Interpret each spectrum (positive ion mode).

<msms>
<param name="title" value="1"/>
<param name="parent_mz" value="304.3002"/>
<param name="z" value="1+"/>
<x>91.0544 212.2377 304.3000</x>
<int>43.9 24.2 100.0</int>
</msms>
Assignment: Benzododecinium, CCCCCCCCCCCC[N+](C)(C)Cc1ccccc1 or a close isomer (C21H38N, [M]+). Likely class: Benzene and substituted derivatives. Retention 315 s.
Candidates for C21H38N [M]+, with the chance of each: Benzododecinium, CCCCCCCCCCCC[N+](C)(C)Cc1ccccc1 (0.97) | none of these (0.03)
Peak formulas, by exact mass: 304.3000: precursor | 212.2377: C14H30N+ loss of C7H8 | 91.0544: C7H7+

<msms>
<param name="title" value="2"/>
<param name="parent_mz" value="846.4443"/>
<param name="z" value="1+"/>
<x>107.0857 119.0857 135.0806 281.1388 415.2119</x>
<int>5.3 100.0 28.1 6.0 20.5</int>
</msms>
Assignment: Fragments with one fitting formula: 135.0806 C9H11O+, 119.0857 C9H11+, 107.0857 C8H11+. Retention 290 s.

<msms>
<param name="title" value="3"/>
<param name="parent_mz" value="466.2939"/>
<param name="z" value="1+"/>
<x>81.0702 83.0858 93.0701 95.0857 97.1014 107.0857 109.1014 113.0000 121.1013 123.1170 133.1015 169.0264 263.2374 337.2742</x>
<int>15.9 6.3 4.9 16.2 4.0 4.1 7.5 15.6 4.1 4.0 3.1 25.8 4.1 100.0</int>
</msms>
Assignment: Tentatively CCCCCC=CCC=CCCCCCCCC(=O)OCC(O)COP(=O)(O)OC or a related isomer (C22H41O7P, [M+NH4]+). Likely class: Glycerophospholipids. Retention 309 s.
Candidates for C22H41O7P [M+NH4]+, with the chance of each: CCCCCC=CCC=CCCCCCCCC(=O)OCC(O)COP(=O)(O)OC (0.52) | CCCCCC=CCC=CCCCCCCCC(=O)OC(CO)COP(=O)(O)OC (in silico) (0.04) | none of these (0.44)
Peak formulas, by exact mass: 337.2742: C21H37O3+ | 263.2374: C18H31O+ | 169.0264: C4H10O5P+ | 113.0000: CH6O4P+ | 109.1014: C8H13+ | 107.0857: C8H11+ | 97.1014: C7H13+ | 95.0857: C7H11+ | 93.0701: C7H9+ | 83.0858: C6H11+ | 81.0702: C6H9+

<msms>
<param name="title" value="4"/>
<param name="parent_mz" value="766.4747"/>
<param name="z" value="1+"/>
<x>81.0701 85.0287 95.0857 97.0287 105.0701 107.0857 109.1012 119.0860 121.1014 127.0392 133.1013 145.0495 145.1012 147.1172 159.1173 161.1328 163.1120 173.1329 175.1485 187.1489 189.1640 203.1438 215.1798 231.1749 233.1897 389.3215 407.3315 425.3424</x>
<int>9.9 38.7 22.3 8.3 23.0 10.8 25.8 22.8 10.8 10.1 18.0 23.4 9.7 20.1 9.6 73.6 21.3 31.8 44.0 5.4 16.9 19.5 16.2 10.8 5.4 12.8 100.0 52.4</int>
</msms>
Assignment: C41H68NO12+; most likely C41H64O12 as [M+NH4]+. No structure assigned. Retention 296 s.
Peak formulas, by exact mass: 425.3424: C29H45O2+ | 407.3315: C29H43O+ | 389.3215: C29H41+ | 233.1897: C16H25O+ | 231.1749: C16H23O+ | 215.1798: C16H23+ | 203.1438: C14H19O+ | 189.1640: C14H21+ | 187.1489: C14H19+ | 175.1485: C13H19+ | 173.1329: C13H17+ | 163.1120: C11H15O+ | 161.1328: C12H17+ | 159.1173: C12H15+ | 147.1172: C11H15+ | 145.1012: C11H13+ | 145.0495: C6H9O4+ | 133.1013: C10H13+ | 127.0392: C6H7O3+ | 119.0860: C9H11+ | 109.1012: C8H13+ | 107.0857: C8H11+ | 105.0701: C8H9+ | 97.0287: C5H5O2+ | 95.0857: C7H11+ | 85.0287: C4H5O2+ | 81.0701: C6H9+

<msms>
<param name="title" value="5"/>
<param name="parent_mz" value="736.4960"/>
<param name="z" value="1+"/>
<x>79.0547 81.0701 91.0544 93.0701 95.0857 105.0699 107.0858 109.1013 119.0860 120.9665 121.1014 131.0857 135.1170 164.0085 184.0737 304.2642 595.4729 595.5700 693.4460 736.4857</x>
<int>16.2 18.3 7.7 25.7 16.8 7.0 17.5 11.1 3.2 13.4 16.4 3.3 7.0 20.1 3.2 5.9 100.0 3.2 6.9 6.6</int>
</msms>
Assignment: Ion formula probably C41H71NO8P+. This scan alone may not settle the call. Retention 320 s.
Peak formulas, by exact mass: 736.4857: precursor | 595.4729: C39H63O4+ | 304.2642: C20H34NO+ | 135.1170: C10H15+ | 109.1013: C8H13+ | 107.0858: C8H11+ | 105.0699: C8H9+ | 95.0857: C7H11+ | 93.0701: C7H9+ | 91.0544: C7H7+ | 81.0701: C6H9+ | 79.0547: C6H7+

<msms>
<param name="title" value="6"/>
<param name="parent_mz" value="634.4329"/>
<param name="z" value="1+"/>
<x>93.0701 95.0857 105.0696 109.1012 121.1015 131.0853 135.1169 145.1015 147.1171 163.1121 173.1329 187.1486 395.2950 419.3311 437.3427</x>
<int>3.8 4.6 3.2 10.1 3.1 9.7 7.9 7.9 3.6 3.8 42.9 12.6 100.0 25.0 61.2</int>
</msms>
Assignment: C36H60NO8+; most likely C36H56O8 as [M+NH4]+. No structure assigned. Retention 303 s.
Peak formulas, by exact mass: 437.3427: C30H45O2+ | 395.2950: C27H39O2+ | 187.1486: C14H19+ | 173.1329: C13H17+ | 145.1015: C11H13+ | 135.1169: C10H15+ | 131.0853: C10H11+ | 109.1012: C8H13+ | 95.0857: C7H11+

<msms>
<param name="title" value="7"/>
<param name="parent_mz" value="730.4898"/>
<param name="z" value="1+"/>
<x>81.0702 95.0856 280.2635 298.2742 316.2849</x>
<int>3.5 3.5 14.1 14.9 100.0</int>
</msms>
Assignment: Ranked ion formulas (unconfirmed): C42H68NO9+ 0.80. The first would be C42H67NO9 as [M+H]+. Assuming C42H68NO9+: assigned ions: 316.2849 C18H38NO3+, 298.2742 C18H36NO2+, 280.2635 C18H34NO+. Retention 289 s.

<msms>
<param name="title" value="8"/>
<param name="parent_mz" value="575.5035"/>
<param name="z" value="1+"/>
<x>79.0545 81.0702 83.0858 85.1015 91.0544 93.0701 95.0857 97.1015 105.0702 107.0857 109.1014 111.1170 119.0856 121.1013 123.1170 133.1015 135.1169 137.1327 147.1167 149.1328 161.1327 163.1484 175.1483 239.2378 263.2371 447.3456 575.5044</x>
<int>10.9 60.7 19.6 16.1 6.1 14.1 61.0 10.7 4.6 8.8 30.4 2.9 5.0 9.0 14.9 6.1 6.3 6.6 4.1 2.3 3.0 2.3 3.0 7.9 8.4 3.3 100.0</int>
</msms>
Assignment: Ion formula probably C37H67O4+. The call may need more than this one scan. Retention 322 s.
Peak formulas, by exact mass: 575.5044: precursor | 447.3456: C28H47O4+ | 263.2371: C18H31O+ | 239.2378: C16H31O+ | 175.1483: C13H19+ | 161.1327: C12H17+ | 147.1167: C11H15+ | 137.1327: C10H17+ | 135.1169: C10H15+ | 133.1015: C10H13+ | 123.1170: C9H15+ | 119.0856: C9H11+ | 111.1170: C8H15+ | 109.1014: C8H13+ | 107.0857: C8H11+ | 105.0702: C8H9+ | 97.1015: C7H13+ | 95.0857: C7H11+ | 93.0701: C7H9+ | 91.0544: C7H7+ | 85.1015: C6H13+ | 83.0858: C6H11+ | 81.0702: C6H9+ | 79.0545: C6H7+

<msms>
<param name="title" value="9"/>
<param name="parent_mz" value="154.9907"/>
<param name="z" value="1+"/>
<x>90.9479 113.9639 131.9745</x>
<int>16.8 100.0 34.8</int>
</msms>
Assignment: Likely inorganic or metal-containing ion. Retention 293 s.

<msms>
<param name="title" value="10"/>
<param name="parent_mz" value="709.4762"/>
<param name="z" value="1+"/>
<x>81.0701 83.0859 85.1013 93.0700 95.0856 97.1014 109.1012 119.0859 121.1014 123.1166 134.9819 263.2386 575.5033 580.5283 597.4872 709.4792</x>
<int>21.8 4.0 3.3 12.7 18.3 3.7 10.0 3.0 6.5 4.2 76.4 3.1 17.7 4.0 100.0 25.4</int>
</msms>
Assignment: C38H71NaO8P+; most likely C38H71O8P as [M+Na]+. No structure assigned. Likely class: Glycerophospholipids. Retention 321 s.
Candidates for C38H71O8P [M+Na]+, with the chance of each: CCCCCC=CCC=CCCCCCCCC(=O)OC(COC(=O)CCCCCCCCCCCCCCC)COP(=O)(O)OC (0.30) | CCCCCC=CCC=CCCCCCCCC(=O)OCC(COP(=O)(O)OC)OC(=O)CCCCCCCCCCCCCCC (in silico) (0.05) | CCCCCCC=CCC=CCCCCCCCC(=O)OC(COC(=O)CCCCCCCCCCCCCC)COP(=O)(O)OC (0.04) | CCCCCC=CCC=CCCCCCCCCCC(=O)OC(COC(=O)CCCCCCCCCCCCC)COP(=O)(O)OC (0.03) | none of these (0.58)
Peak formulas, by exact mass: 709.4792: precursor | 134.9819: CH5NaO4P+ | 123.1166: C9H15+ | 109.1012: C8H13+ | 95.0856: C7H11+ | 93.0700: C7H9+ | 81.0701: C6H9+

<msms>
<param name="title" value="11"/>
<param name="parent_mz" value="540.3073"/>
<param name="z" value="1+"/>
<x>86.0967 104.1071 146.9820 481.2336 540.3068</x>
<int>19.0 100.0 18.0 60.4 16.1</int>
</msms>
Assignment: C26H48NNaO7P+; most likely C26H48NO7P as [M+Na]+. No structure assigned. Likely class: Glycerophospholipids. Retention 293 s.
Peak formulas, by exact mass: 540.3068: precursor | 481.2336: C23H39NaO7P+ loss of C3H9N | 146.9820: C2H5NaO4P+ | 104.1071: C5H14NO+ | 86.0967: C5H12N+

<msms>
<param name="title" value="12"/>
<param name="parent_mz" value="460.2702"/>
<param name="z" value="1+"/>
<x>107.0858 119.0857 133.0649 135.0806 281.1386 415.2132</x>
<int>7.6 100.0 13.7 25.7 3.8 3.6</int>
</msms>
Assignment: Ion formula probably C26H38NO6+. This scan alone may not settle the call. Retention 298 s.
Peak formulas, by exact mass: 135.0806: C9H11O+ | 133.0649: C9H9O+ | 119.0857: C9H11+ | 107.0858: C8H11+

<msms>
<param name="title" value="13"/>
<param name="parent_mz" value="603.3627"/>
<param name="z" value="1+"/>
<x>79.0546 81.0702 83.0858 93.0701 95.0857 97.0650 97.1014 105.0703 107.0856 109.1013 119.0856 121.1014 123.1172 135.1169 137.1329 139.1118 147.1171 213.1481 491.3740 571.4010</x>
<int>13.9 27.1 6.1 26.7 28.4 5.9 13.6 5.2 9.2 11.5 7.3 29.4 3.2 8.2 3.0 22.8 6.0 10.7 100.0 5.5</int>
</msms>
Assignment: Fragments with one fitting formula: 147.1171 C11H15+, 139.1118 C9H15O+, 135.1169 C10H15+, 119.0856 C9H11+, 109.1013 C8H13+, 107.0856 C8H11+, 105.0703 C8H9+, 97.1014 C7H13+, 97.0650 C6H9O+, 95.0857 C7H11+, 93.0701 C7H9+, 83.0858 C6H11+, 81.0702 C6H9+, 79.0546 C6H7+. Retention 320 s.

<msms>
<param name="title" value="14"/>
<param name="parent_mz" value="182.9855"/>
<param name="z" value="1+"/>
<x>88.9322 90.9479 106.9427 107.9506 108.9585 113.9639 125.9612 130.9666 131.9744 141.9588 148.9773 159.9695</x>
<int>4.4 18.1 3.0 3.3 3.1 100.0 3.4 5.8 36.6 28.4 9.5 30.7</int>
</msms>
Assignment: Likely inorganic or metal-containing ion. Retention 302 s.

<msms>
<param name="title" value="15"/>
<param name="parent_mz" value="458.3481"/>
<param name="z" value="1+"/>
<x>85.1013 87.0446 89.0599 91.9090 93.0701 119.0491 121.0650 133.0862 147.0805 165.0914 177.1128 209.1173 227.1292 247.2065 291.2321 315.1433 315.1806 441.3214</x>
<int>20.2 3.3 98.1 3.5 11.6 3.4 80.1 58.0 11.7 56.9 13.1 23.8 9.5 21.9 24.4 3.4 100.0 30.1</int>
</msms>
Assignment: Tentatively CCCCCCCCCc1ccc(OCCOCCOCCOCCOCCO)cc1 or a related isomer (C25H44O6, [M+NH4]+). Likely class: Benzene and substituted derivatives. Retention 324 s.
Candidates for C25H44O6 [M+NH4]+, with the chance of each: CCCCCCC(C)(C)c1ccc(OCCOCCOCCOCCOCCO)cc1 (0.28) | CCCCCCCCCc1ccc(OCCOCCOCCOCCOCCO)cc1 (0.14) | none of these (0.58)
Peak formulas, by exact mass: 441.3214: C25H45O6+ loss of NH3 | 315.1806: C16H27O6+ | 247.2065: C17H27O+ | 209.1173: C12H17O3+ | 165.0914: C10H13O2+ | 147.0805: C10H11O+ | 121.0650: C8H9O+ | 93.0701: C7H9+ | 85.1013: C6H13+

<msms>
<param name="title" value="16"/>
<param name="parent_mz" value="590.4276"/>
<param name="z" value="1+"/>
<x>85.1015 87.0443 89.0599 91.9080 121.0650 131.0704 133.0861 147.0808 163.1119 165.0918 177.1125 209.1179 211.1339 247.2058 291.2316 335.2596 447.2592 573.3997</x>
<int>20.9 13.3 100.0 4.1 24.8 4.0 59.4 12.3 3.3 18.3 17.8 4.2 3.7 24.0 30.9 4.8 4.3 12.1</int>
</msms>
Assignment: Tentatively CCCCCCCCCc1ccc(OCCOCCOCCOCCOCCOCCOCCOCCO)cc1 or a related isomer (C31H56O9, [M+NH4]+). Likely class: Phenol ethers. Retention 322 s.
Candidates for C31H56O9 [M+NH4]+, with the chance of each: CCCCCCCCCc1ccc(OCCOCCOCCOCCOCCOCCOCCOCCO)cc1 (0.30) | CCCCCCC(C)(C)c1ccc(OCCOCCOCCOCCOCCOCCOCCOCCO)cc1 (0.20) | none of these (0.50)
Peak formulas, by exact mass: 573.3997: C31H57O9+ loss of NH3 | 447.2592: C22H39O9+ | 291.2316: C19H31O2+ | 247.2058: C17H27O+ | 209.1179: C12H17O3+ | 165.0918: C10H13O2+ | 147.0808: C10H11O+ | 131.0704: C6H11O3+ | 121.0650: C8H9O+ | 87.0443: C4H7O2+ | 85.1015: C6H13+

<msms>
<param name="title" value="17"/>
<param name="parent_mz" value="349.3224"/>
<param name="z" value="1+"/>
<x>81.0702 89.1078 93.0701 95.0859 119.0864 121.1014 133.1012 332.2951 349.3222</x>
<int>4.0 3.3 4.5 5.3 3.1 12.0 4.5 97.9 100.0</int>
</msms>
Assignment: A weak lead: FA 18:3 amide of putrescine, C22H40N2O, [M+H]+. Retention 297 s.
Peak formulas, by exact mass: 349.3222: precursor | 332.2951: C22H38NO+ loss of NH3 | 133.1012: C10H13+ | 95.0859: C7H11+ | 93.0701: C7H9+ | 81.0702: C6H9+

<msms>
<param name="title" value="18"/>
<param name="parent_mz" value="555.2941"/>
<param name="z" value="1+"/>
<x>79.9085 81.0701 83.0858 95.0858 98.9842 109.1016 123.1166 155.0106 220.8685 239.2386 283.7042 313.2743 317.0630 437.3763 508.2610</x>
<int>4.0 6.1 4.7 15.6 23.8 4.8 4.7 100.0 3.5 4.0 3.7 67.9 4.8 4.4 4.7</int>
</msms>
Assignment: Probably LPI 16:0, C25H49O12P, as [M+H-H2O]+. Retention 297 s.
Peak formulas, by exact mass: 317.0630: C9H18O10P+ | 313.2743: C19H37O3+ | 155.0106: C3H8O5P+ | 123.1166: C9H15+ | 109.1016: C8H13+ | 98.9842: H4O4P+ | 95.0858: C7H11+ | 83.0858: C6H11+ | 81.0701: C6H9+

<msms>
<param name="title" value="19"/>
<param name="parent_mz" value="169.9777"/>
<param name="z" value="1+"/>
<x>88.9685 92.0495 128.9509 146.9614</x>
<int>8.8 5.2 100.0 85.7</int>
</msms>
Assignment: Likely inorganic or metal-containing ion. Retention 295 s.

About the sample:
Sample origin: Cucumis melo
MS platform: Q Exactive
Study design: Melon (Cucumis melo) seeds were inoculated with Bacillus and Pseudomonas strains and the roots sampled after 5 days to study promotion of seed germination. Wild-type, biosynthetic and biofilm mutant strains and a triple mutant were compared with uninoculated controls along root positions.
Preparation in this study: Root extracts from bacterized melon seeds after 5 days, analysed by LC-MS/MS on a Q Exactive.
Time: 5 days
Material: seed root
Setting: root position: inicio
Treatment: uninoculated control
Title: Bacterized roots 3
Tags: bacterial interactions
